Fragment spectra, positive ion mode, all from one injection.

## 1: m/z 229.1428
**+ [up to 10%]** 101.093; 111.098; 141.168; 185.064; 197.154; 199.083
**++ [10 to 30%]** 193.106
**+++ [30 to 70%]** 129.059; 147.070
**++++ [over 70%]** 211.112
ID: The ion is C12H21O4+. A better scan would help confirm this. Some main peaks are unassigned, so the spectrum may be mixed. Retention time: 8.3 min.

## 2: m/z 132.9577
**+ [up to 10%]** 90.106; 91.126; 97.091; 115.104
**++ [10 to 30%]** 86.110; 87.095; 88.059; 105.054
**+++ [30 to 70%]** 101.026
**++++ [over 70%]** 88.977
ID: Likely inorganic or metal-containing ion. A better scan would help confirm this. Retention time: 8.4 min.

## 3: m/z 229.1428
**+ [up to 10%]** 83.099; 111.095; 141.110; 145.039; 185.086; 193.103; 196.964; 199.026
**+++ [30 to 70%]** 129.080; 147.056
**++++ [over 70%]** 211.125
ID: Ion formula probably C12H21O4+. A better scan would help confirm this. Some main peaks are unassigned, so the spectrum may be mixed. Retention time: 8.3 min.

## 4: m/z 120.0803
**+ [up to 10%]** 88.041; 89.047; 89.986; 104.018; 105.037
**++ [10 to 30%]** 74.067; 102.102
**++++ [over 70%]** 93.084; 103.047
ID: Ion formula probably C8H10N+. A better scan would help confirm this. Some main peaks are unassigned, so the spectrum may be mixed. Retention time: 8.3 min.

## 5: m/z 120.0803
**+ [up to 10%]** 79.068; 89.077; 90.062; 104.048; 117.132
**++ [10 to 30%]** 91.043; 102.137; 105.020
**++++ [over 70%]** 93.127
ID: Ion formula probably C8H10N+. A better scan would help confirm this. Some main peaks are unassigned, so the spectrum may be mixed. Retention time: 8.3 min.

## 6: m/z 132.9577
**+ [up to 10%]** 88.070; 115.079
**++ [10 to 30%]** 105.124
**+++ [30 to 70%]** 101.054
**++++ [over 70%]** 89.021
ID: Likely inorganic or metal-containing ion. A better scan would help confirm this. Retention time: 8.4 min.

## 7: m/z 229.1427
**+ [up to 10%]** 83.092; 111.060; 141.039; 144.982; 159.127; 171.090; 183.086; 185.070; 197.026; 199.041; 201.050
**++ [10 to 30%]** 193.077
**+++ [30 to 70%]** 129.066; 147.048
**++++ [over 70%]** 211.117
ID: Ion formula probably C12H21O4+. A better scan would help confirm this. Some main peaks are unassigned, so the spectrum may be mixed. Retention time: 8.4 min.

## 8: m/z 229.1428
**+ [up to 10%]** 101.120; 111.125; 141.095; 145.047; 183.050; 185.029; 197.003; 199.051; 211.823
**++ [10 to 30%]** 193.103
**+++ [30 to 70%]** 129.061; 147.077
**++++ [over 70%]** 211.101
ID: Ion formula probably C12H21O4+. A better scan would help confirm this. Some main peaks are unassigned, so the spectrum may be mixed. Retention time: 8.3 min.

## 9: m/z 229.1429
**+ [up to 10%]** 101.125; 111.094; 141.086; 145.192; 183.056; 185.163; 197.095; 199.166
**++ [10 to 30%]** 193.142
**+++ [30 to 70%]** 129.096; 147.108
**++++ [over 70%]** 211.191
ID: Ion formula probably C12H21O4+. A better scan would help confirm this. Some main peaks are unassigned, so the spectrum may be mixed. Retention time: 8.3 min.

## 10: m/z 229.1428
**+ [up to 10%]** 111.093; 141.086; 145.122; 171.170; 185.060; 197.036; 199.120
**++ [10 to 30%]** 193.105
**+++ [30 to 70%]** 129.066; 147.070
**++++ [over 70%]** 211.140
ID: The ion is C12H21O4+. A better scan would help confirm this. Some main peaks are unassigned, so the spectrum may be mixed. Retention time: 8.4 min.

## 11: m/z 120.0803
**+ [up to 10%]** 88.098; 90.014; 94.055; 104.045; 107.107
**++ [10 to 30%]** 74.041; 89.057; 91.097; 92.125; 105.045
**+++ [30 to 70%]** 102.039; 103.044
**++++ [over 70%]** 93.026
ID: Ion formula probably C8H10N+. A better scan would help confirm this. Some main peaks are unassigned, so the spectrum may be mixed. Retention time: 8.4 min.

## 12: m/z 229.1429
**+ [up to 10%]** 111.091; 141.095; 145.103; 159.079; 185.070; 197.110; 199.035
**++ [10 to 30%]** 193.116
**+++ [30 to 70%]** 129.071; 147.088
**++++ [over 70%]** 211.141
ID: Ion formula probably C12H21O4+. A better scan would help confirm this. Some main peaks are unassigned, so the spectrum may be mixed. Retention time: 8.4 min.

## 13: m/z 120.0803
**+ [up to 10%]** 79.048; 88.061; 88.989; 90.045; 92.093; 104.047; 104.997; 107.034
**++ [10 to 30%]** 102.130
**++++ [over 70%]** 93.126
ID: Ion formula probably C8H10N+. A better scan would help confirm this. Some main peaks are unassigned, so the spectrum may be mixed. Retention time: 8.4 min.

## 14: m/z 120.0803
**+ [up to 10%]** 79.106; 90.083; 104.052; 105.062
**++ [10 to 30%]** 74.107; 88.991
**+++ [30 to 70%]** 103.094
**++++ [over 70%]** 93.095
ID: Ion formula probably C8H10N+. A better scan would help confirm this. Some main peaks are unassigned, so the spectrum may be mixed. Retention time: 8.3 min.

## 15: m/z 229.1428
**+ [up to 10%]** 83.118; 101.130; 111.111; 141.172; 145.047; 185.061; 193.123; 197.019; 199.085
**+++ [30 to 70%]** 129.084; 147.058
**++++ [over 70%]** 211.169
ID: Ion formula probably C12H21O4+. A better scan would help confirm this. Some main peaks are unassigned, so the spectrum may be mixed. Retention time: 8.4 min.

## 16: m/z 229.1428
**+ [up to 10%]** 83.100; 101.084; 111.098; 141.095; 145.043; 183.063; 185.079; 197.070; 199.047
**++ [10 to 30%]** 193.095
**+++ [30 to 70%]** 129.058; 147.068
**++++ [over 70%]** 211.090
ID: Ion formula probably C12H21O4+. A better scan would help confirm this. Some main peaks are unassigned, so the spectrum may be mixed. Retention time: 8.4 min.

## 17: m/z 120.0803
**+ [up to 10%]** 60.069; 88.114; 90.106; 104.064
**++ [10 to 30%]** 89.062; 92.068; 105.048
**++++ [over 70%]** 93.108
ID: Ion formula probably C8H10N+. A better scan would help confirm this. Some main peaks are unassigned, so the spectrum may be mixed. Retention time: 8.3 min.

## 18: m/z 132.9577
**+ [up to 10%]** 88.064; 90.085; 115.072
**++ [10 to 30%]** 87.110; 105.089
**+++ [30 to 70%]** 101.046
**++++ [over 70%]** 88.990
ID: Likely inorganic or metal-containing ion. A better scan would help confirm this. Retention time: 8.4 min.

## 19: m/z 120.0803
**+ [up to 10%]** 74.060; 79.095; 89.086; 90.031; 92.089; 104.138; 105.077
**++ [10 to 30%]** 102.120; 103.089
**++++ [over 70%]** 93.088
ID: Ion formula probably C8H10N+. A better scan would help confirm this. Some main peaks are unassigned, so the spectrum may be mixed. Retention time: 8.3 min.

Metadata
Species: Homo sapiens
Mass spectrometer: LTQ Orbitrap Velos (Thermo Scientific)
Preparation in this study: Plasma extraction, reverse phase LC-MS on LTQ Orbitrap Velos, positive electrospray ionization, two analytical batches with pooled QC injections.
Sample: material: maternal plasma
Dataset: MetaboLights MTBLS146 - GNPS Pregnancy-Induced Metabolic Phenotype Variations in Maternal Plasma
